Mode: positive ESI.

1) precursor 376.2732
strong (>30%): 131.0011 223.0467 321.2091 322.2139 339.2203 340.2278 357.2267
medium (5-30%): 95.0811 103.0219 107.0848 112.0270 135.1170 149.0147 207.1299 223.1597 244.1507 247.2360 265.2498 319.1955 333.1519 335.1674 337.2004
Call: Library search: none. No confident formula. Fragments with one fitting formula: 135.1170 C10H15+, 107.0848 C8H11+. Eluted at 11.0 min.

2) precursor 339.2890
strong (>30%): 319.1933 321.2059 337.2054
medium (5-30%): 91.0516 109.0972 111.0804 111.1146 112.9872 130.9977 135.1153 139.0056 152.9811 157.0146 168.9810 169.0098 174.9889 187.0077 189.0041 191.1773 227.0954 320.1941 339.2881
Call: Ion formula probably C21H39O3+. Much of the strong signal is not assigned to this ion. Eluted at 11.0 min.

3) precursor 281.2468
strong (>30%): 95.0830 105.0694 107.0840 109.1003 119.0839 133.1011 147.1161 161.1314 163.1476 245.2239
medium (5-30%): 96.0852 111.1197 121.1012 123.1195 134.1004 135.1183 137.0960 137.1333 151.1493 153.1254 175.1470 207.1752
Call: C18H33O2+; most likely C18H32O2 as [M+H]+. No structure assigned. Eluted at 11.2 min.

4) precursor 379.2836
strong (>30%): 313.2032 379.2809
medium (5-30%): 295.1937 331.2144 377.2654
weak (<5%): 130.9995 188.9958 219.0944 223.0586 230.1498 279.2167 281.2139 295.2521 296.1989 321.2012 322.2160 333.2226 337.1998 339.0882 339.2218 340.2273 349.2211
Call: Ion formula C21H40NaO4+; adduct and structure open. This ion alone may not settle the call. Eluted at 11.3 min.

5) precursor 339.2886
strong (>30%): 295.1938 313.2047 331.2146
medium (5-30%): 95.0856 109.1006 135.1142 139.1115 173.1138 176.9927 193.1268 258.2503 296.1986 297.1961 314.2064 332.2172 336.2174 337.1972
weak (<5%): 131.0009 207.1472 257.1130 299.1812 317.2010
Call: Ion formula probably C21H39O3+. Much of the strong signal is not assigned to this ion. Eluted at 11.3 min.

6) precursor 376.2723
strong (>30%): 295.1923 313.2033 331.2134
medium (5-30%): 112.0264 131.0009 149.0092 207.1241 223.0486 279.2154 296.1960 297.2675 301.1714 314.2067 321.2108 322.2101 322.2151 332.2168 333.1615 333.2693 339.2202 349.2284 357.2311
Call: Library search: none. No confident formula. Losses from the precursor: C2H7N to 331.2134. Eluted at 11.3 min.

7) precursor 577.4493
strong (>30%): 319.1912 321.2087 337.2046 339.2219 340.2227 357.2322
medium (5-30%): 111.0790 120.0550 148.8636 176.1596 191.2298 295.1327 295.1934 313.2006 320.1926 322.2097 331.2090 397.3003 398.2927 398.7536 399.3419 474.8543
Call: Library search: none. No confident formula. Eluted at 11.5 min.

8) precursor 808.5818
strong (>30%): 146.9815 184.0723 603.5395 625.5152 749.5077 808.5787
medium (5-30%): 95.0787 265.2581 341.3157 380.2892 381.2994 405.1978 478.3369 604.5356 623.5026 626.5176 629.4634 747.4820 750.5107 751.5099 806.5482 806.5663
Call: Ion formula probably C46H83NO8P+. This scan alone may not settle the call. (p = 0.72). Eluted at 11.5 min.
Peaks: 808.5787 = precursor; 749.5077 = C43H74O8P+; 629.4634 = C39H66O4P+; 604.5356 = C35H75NO4P+; 381.2994 = C23H41O4+; 380.2892 = C19H43NO4P+

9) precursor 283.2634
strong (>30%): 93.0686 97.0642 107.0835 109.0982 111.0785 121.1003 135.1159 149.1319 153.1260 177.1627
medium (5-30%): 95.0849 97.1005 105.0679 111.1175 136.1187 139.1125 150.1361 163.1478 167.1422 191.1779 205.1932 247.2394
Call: Ion formula C18H35O2+; adduct and structure open. This scan alone may not settle the call. (p = 0.97). Eluted at 11.5 min.
Peaks: 247.2394 = C18H31+; 205.1932 = C15H25+; 167.1422 = C11H19O+; 153.1260 = C10H17O+; 149.1319 = C11H17+; 135.1159 = C10H15+; 121.1003 = C9H13+; 97.1005 = C7H13+; 97.0642 = C6H9O+; 95.0849 = C7H11+; 93.0686 = C7H9+

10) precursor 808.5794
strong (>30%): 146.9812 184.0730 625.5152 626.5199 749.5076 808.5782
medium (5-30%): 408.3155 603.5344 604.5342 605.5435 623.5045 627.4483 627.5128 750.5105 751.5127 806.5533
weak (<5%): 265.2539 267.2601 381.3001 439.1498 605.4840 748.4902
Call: Ion formula C44H84NNaO8P+; adduct and structure open. Likely class: Glycerophospholipids. (p = 0.95). Eluted at 11.6 min.
Peaks: 808.5782 = precursor; 749.5076 = C41H75NaO8P+; 146.9812 = C2H5NaO4P+

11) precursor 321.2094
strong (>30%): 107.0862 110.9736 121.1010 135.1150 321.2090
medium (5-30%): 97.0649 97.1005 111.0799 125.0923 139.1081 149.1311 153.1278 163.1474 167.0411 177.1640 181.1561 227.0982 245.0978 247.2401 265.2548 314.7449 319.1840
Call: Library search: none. No confident formula. Fragments with one fitting formula: 163.1474 C12H19+, 149.1311 C11H17+, 121.1010 C9H13+, 97.1005 C7H13+, 97.0649 C6H9O+. Eluted at 11.6 min.

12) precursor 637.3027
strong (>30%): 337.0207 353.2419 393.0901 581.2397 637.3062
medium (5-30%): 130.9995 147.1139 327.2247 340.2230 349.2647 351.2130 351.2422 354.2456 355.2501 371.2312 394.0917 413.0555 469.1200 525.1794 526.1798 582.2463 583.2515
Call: Ion formula probably C23H46N6NaO13+. Eluted at 11.7 min.

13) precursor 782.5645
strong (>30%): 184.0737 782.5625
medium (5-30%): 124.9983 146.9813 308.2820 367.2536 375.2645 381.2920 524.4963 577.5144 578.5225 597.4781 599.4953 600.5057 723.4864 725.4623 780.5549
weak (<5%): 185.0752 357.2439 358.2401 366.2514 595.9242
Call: C44H81NO8P+; most likely C44H80NO8P as [M+H]+. No structure assigned. Likely class: Glycerophospholipids. (p = 0.89). Eluted at 11.9 min.
Peaks: 782.5625 = precursor; 600.5057 = C35H71NO4P+; 597.4781 = C32H70O7P+; 577.5144 = C37H69O4+; 124.9983 = C2H6O4P+

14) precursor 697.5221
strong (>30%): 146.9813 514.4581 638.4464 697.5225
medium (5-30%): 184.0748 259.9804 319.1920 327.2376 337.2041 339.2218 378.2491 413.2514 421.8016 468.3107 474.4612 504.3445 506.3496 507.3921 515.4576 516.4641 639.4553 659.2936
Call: C37H75N2NaO6P+; most likely C37H75N2O6P as [M+Na]+. No structure assigned. (p = 0.76). Eluted at 11.9 min.
Peaks: 697.5225 = precursor; 638.4464 = C34H66NNaO6P+; 504.3445 = C26H51NO6P+; 413.2514 = C19H39N2NaO4P+; 146.9813 = C2H5NaO4P+

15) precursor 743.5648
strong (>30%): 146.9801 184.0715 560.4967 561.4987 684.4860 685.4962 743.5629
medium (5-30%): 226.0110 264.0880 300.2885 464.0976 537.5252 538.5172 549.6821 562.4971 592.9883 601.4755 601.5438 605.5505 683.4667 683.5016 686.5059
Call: Ion formula probably C39H81N2NaO7P+. (p = 0.54). Eluted at 12.2 min.
Peaks: 743.5629 = precursor; 686.5059 = C36H74NNaO7P+; 684.4860 = C36H72NNaO7P+; 683.5016 = C36H73N2NaO6P+; 560.4967 = C34H67NNaO3+; 538.5172 = C34H68NO3+; 300.2885 = C18H38NO2+

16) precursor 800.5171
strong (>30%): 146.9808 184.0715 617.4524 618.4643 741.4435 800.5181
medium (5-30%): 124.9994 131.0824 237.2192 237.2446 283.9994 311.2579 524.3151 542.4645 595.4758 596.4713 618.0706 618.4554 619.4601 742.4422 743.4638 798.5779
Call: Ion formula probably C44H76NNaO8P+. Likely class: Glycerophospholipids. (p = 0.69). Eluted at 12.6 min.
Peaks: 800.5181 = precursor; 742.4422 = C40H66NNaO8P+; 741.4435 = C41H67NaO8P+; 596.4713 = C33H68NNaO4P+; 311.2579 = C19H35O3+; 146.9808 = C2H5NaO4P+

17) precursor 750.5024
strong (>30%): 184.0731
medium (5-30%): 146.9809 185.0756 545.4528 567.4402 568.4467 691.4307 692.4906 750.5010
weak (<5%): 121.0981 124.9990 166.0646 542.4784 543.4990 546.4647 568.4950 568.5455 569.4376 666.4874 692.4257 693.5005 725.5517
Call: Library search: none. Tentative formulas, best first: C40H74NNaO8P+ (91% of fragment height). Eluted at 12.7 min.

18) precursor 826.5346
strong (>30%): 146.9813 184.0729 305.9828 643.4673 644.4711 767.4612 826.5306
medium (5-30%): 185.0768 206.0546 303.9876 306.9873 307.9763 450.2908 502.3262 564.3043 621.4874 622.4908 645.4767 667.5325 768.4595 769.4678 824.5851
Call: Ion formula probably C48H77NO8P+. This scan alone may not settle the call. (p = 0.71). Eluted at 12.7 min.
Peaks: 826.5306 = precursor; 768.4595 = C44H67NO8P+; 767.4612 = C45H68O8P+; 564.3043 = C30H47NO7P+

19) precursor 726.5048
strong (>30%): 146.9816 184.0733 542.4900 543.4369 666.4836 726.5042
medium (5-30%): 521.4550 522.4596 543.4935 544.4398 544.5021 667.4300 668.4335 668.4899
weak (<5%): 185.0771 211.2048 413.2069 439.2195 476.3084 523.4633 545.4434 669.4312
Call: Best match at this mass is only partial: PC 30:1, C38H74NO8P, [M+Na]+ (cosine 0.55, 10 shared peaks). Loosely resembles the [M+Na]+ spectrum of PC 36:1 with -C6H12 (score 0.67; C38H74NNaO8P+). No confident formula. Losses from the precursor: C3H9N to 667.4300, C2H4O2 to 666.4836. Eluted at 12.7 min.

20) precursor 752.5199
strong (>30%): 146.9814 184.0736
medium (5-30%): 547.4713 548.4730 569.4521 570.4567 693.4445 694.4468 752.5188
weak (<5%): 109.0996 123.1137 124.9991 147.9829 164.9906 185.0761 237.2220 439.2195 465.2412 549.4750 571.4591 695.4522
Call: A weak lead: PC 34:5, C42H74NO8P, [M+H]+. (p = 0.50). Eluted at 12.8 min.
Peaks: 752.5188 = precursor; 693.4445 = C39H66O8P+; 547.4713 = C35H63O4+

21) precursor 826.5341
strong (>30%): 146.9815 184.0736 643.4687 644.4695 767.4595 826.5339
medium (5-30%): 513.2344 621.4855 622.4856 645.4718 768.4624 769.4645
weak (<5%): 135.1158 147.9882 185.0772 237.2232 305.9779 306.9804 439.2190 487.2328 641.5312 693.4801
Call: Ion formula probably C48H77NO8P+. This scan alone may not settle the call. (p = 0.69). Eluted at 12.8 min.
Peaks: 826.5339 = precursor; 767.4595 = C45H68O8P+; 513.2344 = C29H38O6P+; 135.1158 = C10H15+

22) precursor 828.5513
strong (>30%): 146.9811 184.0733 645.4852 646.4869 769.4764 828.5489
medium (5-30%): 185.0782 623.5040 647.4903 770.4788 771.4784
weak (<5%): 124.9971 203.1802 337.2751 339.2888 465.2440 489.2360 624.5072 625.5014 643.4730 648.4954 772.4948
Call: Ion formula probably C46H80NNaO8P+. Likely class: Glycerophospholipids. (p = 0.89). Eluted at 13.0 min.
Peaks: 828.5489 = precursor; 770.4788 = C43H72NaO8P+•; 769.4764 = C43H71NaO8P+; 146.9811 = C2H5NaO4P+

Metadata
Species: Mus musculus
Mass spectrometer: maXis
Preparation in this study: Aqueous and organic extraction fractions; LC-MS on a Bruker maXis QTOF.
This injection: extract: aqueous
Dataset: Mouse dataset
Tags: Mouse
